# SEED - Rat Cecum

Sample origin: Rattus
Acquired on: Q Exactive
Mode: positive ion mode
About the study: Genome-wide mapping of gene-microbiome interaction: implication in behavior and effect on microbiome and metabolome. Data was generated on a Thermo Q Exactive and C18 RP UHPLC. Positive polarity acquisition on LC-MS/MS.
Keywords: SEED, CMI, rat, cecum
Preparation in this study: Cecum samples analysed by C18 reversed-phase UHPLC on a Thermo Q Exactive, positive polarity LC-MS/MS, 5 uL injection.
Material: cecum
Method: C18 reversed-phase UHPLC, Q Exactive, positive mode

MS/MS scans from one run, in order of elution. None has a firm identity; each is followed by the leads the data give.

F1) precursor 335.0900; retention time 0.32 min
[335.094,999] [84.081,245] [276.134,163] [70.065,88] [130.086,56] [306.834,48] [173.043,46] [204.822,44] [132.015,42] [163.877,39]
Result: Low-mass fragments fit 84.081 C5H10N+, 70.065 C4H8N+. Possible markers: 84.081 (lysine or pipecolate immonium), 70.065 (proline immonium).

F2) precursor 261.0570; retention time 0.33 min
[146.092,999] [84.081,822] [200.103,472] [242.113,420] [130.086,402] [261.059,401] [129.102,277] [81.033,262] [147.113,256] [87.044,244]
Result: Low-mass fragments fit 87.044 C4H7O2+, 81.033 C5H5O+.

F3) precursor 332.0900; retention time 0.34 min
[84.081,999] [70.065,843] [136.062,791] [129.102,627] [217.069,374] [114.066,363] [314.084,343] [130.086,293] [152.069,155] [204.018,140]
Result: Low-mass fragments fit 129.102 C6H13N2O+, 114.066 C4H8N3O+, 84.081 C5H10N+, 70.065 C4H8N+. Possible markers: 84.081 (lysine or pipecolate immonium), 70.065 (proline immonium). Tentative formulas, best first: C15H15ClN5O2+ (71% of fragment height).

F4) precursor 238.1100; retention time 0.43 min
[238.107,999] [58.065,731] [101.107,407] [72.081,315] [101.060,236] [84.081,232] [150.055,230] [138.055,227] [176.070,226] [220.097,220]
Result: Low-mass fragments fit 101.060 C5H9O2+, 84.081 C5H10N+, 72.081 C4H10N+, 58.065 C3H8N+. Possible markers: 84.081 (lysine or pipecolate immonium). Tentative formulas, best first: C12H17ClN3+ (51% of fragment height).

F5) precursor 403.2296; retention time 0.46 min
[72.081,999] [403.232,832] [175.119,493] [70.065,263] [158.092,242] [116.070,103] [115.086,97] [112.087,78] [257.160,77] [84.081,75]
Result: Low-mass fragments fit 116.070 C5H10NO2+, 115.086 C5H11N2O+, 112.087 C5H10N3+, 84.081 C5H10N+, 72.081 C4H10N+, 70.065 C4H8N+. Possible markers: 70.065 (proline immonium). Tentative formulas, best first: C16H31N6O6+ (89% of fragment height).

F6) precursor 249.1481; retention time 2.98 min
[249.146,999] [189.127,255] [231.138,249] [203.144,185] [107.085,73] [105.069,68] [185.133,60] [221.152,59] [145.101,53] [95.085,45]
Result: Losses from the precursor: H2O to 231.138, CH2O2 to 203.144, C2H4O2 to 189.127, CH2O2 + H2O to 185.133. Low-mass fragments fit 145.101 C11H13+, 107.085 C8H11+, 105.069 C8H9+, 95.085 C7H11+.

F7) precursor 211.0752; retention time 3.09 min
[211.075,999](C14H11O2+ (precursor)) [183.080,400](C13H11O+ (CO lost)) [165.070,104](C13H9+ (CH2O2 lost)) [184.082,55] [128.951,51] [197.852,48]
Result: C14H11O2+; most likely C14H10O2 as [M+H]+. No structure assigned. (p = 0.71)

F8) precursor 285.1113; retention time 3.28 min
[121.065,999](C8H9O+) [138.091,406] [107.049,297](C7H7O+) [225.091,227](C15H13O2+ (C2H4O2 lost)) [267.101,82](C17H15O3+ (H2O lost)) [249.091,60](C17H13O2+ (2 H2O lost))
Result: C17H17O4+; most likely C17H16O4 as [M+H]+. No structure assigned. (p = 0.74)
